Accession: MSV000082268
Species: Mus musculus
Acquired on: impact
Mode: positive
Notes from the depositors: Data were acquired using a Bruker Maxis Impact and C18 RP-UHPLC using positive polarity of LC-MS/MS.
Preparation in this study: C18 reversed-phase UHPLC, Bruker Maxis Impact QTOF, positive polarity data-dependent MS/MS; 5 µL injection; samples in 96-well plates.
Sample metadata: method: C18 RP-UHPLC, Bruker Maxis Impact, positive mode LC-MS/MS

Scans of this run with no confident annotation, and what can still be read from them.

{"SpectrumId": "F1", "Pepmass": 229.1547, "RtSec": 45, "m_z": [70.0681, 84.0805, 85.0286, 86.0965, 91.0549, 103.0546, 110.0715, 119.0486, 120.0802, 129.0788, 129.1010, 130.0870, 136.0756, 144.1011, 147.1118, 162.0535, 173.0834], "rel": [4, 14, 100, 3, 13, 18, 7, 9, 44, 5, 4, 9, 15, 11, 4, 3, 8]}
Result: Fragments: 136.0756 C8H10NO+, 103.0546 C8H7+, 85.0286 C4H5O2+. Ion C11H21N2O3+, likely [M+H]+ of C11H20N2O3; structure open.

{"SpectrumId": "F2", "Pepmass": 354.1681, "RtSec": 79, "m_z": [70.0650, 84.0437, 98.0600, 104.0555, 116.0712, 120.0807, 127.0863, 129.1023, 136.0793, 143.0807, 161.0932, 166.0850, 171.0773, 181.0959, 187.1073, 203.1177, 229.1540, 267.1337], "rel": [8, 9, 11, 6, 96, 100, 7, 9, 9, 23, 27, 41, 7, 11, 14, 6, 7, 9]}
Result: Low-mass fragments fit 129.1023 C6H13N2O+, 98.0600 C5H8NO+, 70.0650 C4H8N+.

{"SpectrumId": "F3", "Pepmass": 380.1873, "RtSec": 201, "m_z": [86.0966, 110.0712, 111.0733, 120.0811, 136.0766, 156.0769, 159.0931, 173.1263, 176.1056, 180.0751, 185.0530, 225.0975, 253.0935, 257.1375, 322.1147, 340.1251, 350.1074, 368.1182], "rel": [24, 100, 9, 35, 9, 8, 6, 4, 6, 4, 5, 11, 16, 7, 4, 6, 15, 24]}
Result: Low-mass fragments fit 156.0769 C6H10N3O2+, 110.0712 C5H8N3+, 86.0966 C5H12N+.

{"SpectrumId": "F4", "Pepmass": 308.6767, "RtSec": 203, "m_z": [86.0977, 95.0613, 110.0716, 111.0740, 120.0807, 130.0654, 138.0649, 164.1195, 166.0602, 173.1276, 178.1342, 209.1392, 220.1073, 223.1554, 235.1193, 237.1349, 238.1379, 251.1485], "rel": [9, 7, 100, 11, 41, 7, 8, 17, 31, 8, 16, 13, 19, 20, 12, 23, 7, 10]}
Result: Not annotated.

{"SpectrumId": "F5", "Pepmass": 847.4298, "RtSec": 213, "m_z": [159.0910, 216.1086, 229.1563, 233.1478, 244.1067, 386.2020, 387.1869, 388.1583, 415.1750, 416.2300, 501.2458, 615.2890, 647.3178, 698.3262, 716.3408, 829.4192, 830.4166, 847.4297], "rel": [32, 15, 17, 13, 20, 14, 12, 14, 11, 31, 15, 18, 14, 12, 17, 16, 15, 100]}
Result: Precursor loses H2O to 829.4192. Low-mass fragments fit 159.0910 C10H11N2+.

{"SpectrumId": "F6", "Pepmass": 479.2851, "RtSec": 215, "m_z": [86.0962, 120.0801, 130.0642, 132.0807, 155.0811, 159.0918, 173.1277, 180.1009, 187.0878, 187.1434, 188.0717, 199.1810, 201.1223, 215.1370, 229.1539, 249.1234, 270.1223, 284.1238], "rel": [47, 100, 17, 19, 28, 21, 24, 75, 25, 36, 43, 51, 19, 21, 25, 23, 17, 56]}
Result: Low-mass fragments fit 159.0918 C10H11N2+, 155.0811 C7H11N2O2+, 86.0962 C5H12N+.

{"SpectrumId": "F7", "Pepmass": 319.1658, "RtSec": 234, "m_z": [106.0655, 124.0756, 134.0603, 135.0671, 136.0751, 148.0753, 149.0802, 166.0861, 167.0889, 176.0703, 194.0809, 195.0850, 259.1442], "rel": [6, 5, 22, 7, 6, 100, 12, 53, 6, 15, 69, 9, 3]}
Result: Main product ions: 194.0809 C10H12NO3+, 166.0861 C9H12NO2+, 148.0753 C9H10NO+, 134.0603 C8H8NO+. Ion C17H23N2O4+, likely [M+H]+ of C17H22N2O4; structure open.

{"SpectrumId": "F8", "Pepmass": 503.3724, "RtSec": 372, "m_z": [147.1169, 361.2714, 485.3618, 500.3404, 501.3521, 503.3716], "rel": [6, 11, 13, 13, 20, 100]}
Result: Precursor loses H2O to 485.3618. Peaks explained: 485.3618 C31H49O4+, 147.1169 C11H15+. Best ion formula, uncertain: C31H51O5+.
